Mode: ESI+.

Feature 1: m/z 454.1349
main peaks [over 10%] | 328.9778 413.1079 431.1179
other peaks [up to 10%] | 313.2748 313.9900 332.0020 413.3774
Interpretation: Candidate ion formulas, none certain: C20H24NO11+ 0.73; C24H25ClN3O2S+ 0.08. Top candidate: [M+NH4]+ of C20H20O11. Retention 510 s.

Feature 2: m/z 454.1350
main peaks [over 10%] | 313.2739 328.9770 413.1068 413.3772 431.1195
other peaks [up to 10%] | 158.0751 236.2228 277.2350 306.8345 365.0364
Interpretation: Candidate ion formulas, none certain: C20H24NO11+ 0.20. Retention 512 s.

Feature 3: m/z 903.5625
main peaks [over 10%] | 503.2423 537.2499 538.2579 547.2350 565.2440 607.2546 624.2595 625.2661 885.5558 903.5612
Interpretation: Tentatively C=Cc1c(C)c2cc3nc(c4c5nc(cc6[nH]c(cc1[nH]2)c(C)c6CC)C(C)=C5C(=O)OC4(O)C(=O)OC)C(CCC(=O)OCC=C(C)CCCC(C)CCCC(C)CCCC(C)C)C3C or a related isomer (C55H74N4O7, [M+H]+). Class: Tetrapyrroles and derivatives. Retention 507 s.
Candidates for C55H74N4O7 [M+H]+, with the chance of each: C=Cc1c(C)c2cc3nc(c4c5nc(cc6[nH]c(cc1[nH]2)c(C)c6CC)C(C)=C5C(=O)OC4(O)C(=O)OC)C(CCC(=O)OCC=C(C)CCCC(C)CCCC(C)CCCC(C)C)C3C (0.62) | other (0.38)
Fragment ions: m/z 903.5612 C55H75N4O7+ precursor | m/z 885.5558 C55H73N4O6+ (H2O lost) | m/z 625.2661 C35H37N4O7+ | m/z 624.2595 C35H36N4O7+• | m/z 607.2546 C35H35N4O6+ | m/z 565.2440 C33H33N4O5+ | m/z 547.2350 C33H31N4O4+ | m/z 537.2499 C32H33N4O4+

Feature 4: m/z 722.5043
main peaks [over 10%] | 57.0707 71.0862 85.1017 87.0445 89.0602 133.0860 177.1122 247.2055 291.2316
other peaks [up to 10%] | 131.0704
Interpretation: Tentatively CCCCCCCCCc1ccc(OCCOCCOCCOCCOCCOCCOCCOCCOCCOCCOCCO)cc1 or a related isomer (C37H68O12, [M+NH4]+). Retention 507 s.
Candidates for C37H68O12 [M+NH4]+, with the chance of each: CCCCCCCCCc1ccc(OCCOCCOCCOCCOCCOCCOCCOCCOCCOCCOCCO)cc1 (0.37) | CCCCCCC(C)(C)c1ccc(OCCOCCOCCOCCOCCOCCOCCOCCOCCOCCOCCO)cc1 (0.11) | CCC(C)CCC(CC)c1ccc(OCCOCCOCCOCCOCCOCCOCCOCCOCCOCCOCCO)cc1 (0.06) | other (0.46)
Fragment ions: m/z 291.2316 C19H31O2+ | m/z 247.2055 C17H27O+ | m/z 177.1122 C8H17O4+ | m/z 133.0860 C6H13O3+ | m/z 131.0704 C6H11O3+ | m/z 89.0602 C4H9O2+ | m/z 87.0445 C4H7O2+ | m/z 85.1017 C6H13+ | m/z 71.0862 C5H11+ | m/z 57.0707 C4H9+

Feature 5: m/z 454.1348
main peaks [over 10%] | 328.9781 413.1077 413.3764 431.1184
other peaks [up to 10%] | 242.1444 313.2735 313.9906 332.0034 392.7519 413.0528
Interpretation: Candidate ion formulas, none certain: C20H24NO11+ 0.23. Retention 511 s.

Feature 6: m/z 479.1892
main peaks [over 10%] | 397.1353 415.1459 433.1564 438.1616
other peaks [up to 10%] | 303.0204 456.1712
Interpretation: Candidate ion formulas, none certain: C19H31N2O12+ 0.09. Retention 511 s.

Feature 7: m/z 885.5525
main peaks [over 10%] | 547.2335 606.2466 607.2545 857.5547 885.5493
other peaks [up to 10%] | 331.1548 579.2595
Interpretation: Tentatively Pheophytin-b, C=Cc1c(C)c2cc3nc(c4c5[nH]c(cc6nc(cc1[nH]2)C(C=O)=C6CC)c(C)c5C(=O)C4C(=O)OC)C(CCC(=O)OCC=C(C)CCCC(C)CCCC(C)CCCC(C)C)C3C or a related isomer (C55H72N4O6, [M+H]+). Class: Tetrapyrroles and derivatives. Retention 507 s.
Candidates for C55H72N4O6 [M+H]+, with the chance of each: Pheophytin-b, C=Cc1c(C)c2cc3nc(c4c5[nH]c(cc6nc(cc1[nH]2)C(C=O)=C6CC)c(C)c5C(=O)C4C(=O)OC)C(CCC(=O)OCC=C(C)CCCC(C)CCCC(C)CCCC(C)C)C3C (0.67) | other (0.33)
Fragment ions: m/z 885.5493 C55H73N4O6+ precursor | m/z 857.5547 C54H73N4O5+ (CO lost) | m/z 607.2545 C35H35N4O6+ | m/z 606.2466 C35H34N4O6+• | m/z 579.2595 C34H35N4O5+ | m/z 547.2335 C33H31N4O4+

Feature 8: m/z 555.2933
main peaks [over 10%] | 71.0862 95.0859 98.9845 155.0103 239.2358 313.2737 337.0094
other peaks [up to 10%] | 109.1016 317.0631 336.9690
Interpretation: Probably LPI 16:0, C25H49O12P, as [M+H-H2O]+. Retention 514 s.
Fragment ions: m/z 317.0631 C9H18O10P+ | m/z 313.2737 C19H37O3+ | m/z 155.0103 C3H8O5P+ | m/z 109.1016 C8H13+ | m/z 98.9845 H4O4P+ | m/z 95.0859 C7H11+ | m/z 71.0862 C5H11+

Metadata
Species: Kummerowia striata
MS platform: Orbitrap Fusion
Sample: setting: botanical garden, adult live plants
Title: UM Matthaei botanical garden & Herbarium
